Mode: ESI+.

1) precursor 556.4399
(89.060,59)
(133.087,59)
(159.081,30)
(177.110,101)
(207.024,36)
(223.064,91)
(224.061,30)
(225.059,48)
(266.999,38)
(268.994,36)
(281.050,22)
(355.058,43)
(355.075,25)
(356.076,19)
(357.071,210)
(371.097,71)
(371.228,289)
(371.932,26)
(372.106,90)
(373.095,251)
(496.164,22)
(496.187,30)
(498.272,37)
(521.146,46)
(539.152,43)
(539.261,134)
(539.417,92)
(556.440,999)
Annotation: Neutral losses: NH3 to 539.417. By mass alone: 89.060 C4H9O2+. It comes off at 3.1 min.

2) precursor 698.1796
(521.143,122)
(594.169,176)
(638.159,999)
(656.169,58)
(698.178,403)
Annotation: Neutral losses: C2H4O2 to 638.159. Candidate ion formulas, none certain: C25H37N3O18P+, score 0.08. It comes off at 3.6 min.

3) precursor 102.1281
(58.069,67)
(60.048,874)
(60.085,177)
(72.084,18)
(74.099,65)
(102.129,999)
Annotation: Best ion formula, uncertain: C6H16N+. It comes off at 3.9 min.

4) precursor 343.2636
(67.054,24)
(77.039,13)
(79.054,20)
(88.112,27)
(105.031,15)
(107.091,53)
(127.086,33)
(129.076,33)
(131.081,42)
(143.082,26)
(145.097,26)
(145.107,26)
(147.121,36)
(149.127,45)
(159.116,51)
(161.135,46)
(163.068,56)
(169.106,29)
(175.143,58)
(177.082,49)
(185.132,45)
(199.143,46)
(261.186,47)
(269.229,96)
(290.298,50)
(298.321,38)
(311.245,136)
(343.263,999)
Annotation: Best ion formula, uncertain: C23H35O2+. A better scan would help confirm this. It comes off at 3.7 min.

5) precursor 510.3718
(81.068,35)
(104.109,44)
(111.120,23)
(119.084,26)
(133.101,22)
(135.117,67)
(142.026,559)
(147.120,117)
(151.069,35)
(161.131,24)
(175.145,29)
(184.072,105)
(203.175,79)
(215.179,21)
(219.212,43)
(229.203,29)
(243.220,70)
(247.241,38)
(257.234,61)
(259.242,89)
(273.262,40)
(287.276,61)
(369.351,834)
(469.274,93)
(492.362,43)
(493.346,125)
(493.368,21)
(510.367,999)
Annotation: Neutral losses: NH3 to 493.346. By mass alone: 135.117 C10H15+. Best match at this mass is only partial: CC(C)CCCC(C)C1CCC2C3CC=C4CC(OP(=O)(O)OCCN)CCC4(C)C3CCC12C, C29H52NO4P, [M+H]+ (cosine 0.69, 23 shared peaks). It comes off at 3.7 min.

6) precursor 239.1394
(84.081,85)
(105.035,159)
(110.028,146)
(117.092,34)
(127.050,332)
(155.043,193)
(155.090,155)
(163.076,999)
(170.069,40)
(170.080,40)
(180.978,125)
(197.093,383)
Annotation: Neutral losses: C3H6 to 197.093. By mass alone: 127.050 C5H7N2O2+, 84.081 C5H10N+. Candidate ion formulas, none certain: C12H19N2O3+, score 0.17. It comes off at 3.9 min.

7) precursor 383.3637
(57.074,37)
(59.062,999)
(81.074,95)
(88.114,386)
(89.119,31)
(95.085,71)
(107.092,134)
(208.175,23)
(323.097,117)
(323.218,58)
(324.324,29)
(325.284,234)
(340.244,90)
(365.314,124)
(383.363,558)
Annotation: Best ion formula, uncertain: C23H47N2O2+. Another ion of the same compound would help confirm this. It comes off at 4.0 min.

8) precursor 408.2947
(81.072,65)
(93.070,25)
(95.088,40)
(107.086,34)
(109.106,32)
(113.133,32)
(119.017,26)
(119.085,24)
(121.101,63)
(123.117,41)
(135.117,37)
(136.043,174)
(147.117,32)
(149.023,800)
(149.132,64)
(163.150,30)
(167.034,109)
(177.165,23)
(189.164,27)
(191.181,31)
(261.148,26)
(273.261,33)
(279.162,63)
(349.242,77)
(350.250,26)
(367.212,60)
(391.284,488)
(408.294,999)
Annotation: By mass alone: 123.117 C9H15+, 121.101 C9H13+. It comes off at 3.4 min.

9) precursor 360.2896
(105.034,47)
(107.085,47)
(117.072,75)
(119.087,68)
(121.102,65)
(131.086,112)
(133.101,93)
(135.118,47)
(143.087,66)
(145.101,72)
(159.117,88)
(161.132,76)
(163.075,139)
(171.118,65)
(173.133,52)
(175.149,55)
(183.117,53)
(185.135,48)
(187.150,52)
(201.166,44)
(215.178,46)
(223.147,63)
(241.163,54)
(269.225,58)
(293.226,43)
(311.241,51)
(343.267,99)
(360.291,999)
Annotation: Best ion formula, uncertain: C23H38NO2+. A better scan would help confirm this. It comes off at 3.7 min.

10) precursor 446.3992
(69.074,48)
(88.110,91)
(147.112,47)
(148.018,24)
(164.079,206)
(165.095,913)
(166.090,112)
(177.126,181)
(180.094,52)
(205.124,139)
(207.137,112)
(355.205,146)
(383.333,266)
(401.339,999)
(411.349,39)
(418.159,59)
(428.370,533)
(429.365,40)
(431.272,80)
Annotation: Best ion formula, uncertain: C29H52NO2+. It comes off at 3.8 min.

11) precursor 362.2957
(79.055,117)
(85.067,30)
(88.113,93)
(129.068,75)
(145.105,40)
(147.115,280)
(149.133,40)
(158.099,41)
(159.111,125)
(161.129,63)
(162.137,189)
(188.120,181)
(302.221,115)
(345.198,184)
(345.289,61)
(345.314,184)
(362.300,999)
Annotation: By mass alone: 161.129 C7H17N2O2+, 149.133 C11H17+, 88.113 C5H14N+, 79.055 C6H7+. It comes off at 3.7 min.

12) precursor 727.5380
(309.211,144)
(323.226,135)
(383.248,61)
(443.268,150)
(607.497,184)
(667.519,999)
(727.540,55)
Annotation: Neutral losses: C2H4O2 to 667.519. Candidate ion formulas, none certain: C40H76N2O7P+, score 0.37; C38H81O8P2+, score 0.16. It comes off at 3.2 min.

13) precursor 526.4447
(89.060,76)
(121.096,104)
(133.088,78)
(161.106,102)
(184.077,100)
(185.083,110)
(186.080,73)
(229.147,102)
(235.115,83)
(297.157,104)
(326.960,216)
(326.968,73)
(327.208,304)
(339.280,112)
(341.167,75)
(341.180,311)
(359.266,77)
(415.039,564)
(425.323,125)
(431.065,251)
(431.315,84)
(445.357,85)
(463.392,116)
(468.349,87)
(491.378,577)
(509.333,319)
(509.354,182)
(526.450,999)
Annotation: Best ion formula, uncertain: C31H60NO5+. This spectrum alone may not be enough to confirm it. It comes off at 3.4 min.

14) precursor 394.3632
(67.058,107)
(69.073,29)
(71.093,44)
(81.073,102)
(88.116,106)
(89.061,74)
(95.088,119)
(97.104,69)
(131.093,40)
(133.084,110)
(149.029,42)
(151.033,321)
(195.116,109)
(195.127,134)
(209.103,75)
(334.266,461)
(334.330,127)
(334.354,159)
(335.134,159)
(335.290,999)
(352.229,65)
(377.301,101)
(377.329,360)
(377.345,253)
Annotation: Neutral losses: C3H9N to 335.290. By mass alone: 89.061 C4H9O2+. It comes off at 3.3 min.

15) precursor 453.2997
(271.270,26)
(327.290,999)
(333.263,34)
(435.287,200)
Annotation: C22H46O7P+; most likely C22H45O7P as [M+H]+. No structure assigned. Estimated probability 0.77. It comes off at 3.2 min.
Peak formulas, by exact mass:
  327.290: C20H39O3+ (C2H7O4P lost)
  435.287: C22H44O6P+ (H2O lost)
Ranked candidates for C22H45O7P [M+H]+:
  CCCCCCCCCCCCCCCCC(=O)OCC(O)COP(=O)(O)OCC (in silico) 0.05
  CCCCCCCCCCCCCCCCC(=O)OCC(O)COP(=O)(OC)OC (in silico) 0.05
  not listed 0.90

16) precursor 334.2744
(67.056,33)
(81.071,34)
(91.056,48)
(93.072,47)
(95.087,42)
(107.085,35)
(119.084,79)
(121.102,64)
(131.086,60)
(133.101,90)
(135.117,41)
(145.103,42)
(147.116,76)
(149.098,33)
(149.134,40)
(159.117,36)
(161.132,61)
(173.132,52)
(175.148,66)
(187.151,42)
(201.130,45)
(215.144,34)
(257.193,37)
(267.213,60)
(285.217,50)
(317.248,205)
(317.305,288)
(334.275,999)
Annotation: Neutral losses: NH3 to 317.248. By mass alone: 173.132 C13H17+, 161.132 C12H17+, 159.117 C12H15+, 135.117 C10H15+, 133.101 C10H13+, 131.086 C10H11+, 107.085 C8H11+. It comes off at 3.3 min.

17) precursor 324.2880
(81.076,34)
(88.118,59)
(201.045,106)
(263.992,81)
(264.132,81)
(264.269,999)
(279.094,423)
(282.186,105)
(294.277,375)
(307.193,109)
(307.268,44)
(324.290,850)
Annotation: A weak lead: Cer 20:1;O2, C20H39NO3, [M+H-H2O]+. It comes off at 3.6 min.

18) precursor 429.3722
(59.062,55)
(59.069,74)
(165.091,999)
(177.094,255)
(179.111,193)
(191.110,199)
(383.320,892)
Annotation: Best ion formula, uncertain: C29H49O2+. It comes off at 3.6 min.

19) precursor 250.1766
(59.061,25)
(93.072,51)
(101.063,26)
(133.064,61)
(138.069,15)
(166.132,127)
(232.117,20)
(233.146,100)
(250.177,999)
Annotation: Best ion formula, uncertain: C13H25NNaO2+. Another ion of the same compound would help confirm this. It comes off at 3.5 min.

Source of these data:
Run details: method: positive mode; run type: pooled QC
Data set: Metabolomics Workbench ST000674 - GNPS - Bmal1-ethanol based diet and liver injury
